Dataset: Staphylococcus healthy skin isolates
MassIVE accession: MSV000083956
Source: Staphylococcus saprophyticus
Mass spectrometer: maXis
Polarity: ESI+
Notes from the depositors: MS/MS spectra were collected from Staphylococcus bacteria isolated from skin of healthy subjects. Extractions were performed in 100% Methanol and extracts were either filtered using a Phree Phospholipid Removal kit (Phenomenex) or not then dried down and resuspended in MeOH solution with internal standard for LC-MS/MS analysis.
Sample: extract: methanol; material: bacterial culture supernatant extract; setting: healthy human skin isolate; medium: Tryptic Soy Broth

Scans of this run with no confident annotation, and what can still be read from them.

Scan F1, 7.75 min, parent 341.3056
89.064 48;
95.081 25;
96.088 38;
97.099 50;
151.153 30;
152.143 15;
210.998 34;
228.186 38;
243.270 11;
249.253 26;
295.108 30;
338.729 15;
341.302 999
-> Tentative composition C21H41O3+. This scan alone may not settle the call.

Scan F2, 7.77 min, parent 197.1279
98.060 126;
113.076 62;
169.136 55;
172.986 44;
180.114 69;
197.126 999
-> Tentative composition C10H17N2O2+.

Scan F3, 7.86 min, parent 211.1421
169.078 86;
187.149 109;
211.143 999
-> Tentative composition C11H19N2O2+. This scan alone may not settle the call.

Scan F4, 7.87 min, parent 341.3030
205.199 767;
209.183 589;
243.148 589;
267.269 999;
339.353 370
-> Tentative composition C21H41O3+. This scan alone may not settle the call.

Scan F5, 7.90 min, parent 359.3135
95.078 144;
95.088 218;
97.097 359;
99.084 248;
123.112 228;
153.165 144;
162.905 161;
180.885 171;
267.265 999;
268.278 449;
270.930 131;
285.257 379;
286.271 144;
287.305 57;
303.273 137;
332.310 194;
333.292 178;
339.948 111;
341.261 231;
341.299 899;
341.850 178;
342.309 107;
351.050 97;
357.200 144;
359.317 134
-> Tentatively the lipid MG 18:0 (C21H42O4, [M+H]+).

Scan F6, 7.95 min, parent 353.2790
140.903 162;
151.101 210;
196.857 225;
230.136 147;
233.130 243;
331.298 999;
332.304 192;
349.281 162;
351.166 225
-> Tentative composition C20H37N2O3+. Much of the strong signal is not assigned to this ion.

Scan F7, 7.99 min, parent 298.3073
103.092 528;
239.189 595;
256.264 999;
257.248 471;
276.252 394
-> Tentative composition C19H40NO+. This scan alone may not settle the call.

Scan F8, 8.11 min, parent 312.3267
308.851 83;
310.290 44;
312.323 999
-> Tentative composition C20H42NO+. This scan alone may not settle the call.

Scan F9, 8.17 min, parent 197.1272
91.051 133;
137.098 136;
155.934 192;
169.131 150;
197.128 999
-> Tentative composition C10H17N2O2+. This scan alone may not settle the call.

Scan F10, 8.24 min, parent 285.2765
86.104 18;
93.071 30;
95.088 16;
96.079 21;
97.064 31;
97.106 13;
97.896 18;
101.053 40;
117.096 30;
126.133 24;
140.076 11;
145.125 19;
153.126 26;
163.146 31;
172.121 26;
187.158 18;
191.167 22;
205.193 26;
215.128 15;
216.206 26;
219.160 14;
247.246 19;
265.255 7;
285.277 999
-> Tentative composition C18H37O2+. This scan alone may not settle the call.

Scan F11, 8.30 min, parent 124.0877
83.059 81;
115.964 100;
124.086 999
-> Tentative composition C6H10N3+.

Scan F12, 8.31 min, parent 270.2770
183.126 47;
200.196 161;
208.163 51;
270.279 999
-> Tentative composition C17H36NO+. This scan alone may not settle the call.

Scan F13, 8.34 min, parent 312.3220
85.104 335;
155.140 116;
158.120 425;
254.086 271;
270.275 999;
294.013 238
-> Tentative composition C20H42NO+. This scan alone may not settle the call.

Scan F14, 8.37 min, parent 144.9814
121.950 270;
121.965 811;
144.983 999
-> Tentative composition C5H2N2NaS+. This scan alone may not settle the call.

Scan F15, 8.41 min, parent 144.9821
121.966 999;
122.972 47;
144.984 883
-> Tentative composition C5H2N2NaS+. This scan alone may not settle the call.
